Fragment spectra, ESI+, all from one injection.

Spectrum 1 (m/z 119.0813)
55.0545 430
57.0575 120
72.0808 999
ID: Likely formula C4H10N2O2 ([M+H]+, ion C4H11N2O2+). It comes off at 1.4 min.

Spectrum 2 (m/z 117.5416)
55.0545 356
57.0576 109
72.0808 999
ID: Unknown. It comes off at 1.4 min.

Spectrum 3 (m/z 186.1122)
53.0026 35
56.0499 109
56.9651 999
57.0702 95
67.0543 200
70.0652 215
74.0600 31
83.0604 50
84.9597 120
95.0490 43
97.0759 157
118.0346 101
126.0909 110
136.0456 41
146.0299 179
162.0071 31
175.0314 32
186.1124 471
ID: Ion formula C9H16NO3+; adduct and structure open. This ion alone may not settle the call. Some main peaks are unassigned, so the spectrum may be mixed. It comes off at 1.4 min.

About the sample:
Species: Homo sapiens
Instrument: Q Exactive
Sample: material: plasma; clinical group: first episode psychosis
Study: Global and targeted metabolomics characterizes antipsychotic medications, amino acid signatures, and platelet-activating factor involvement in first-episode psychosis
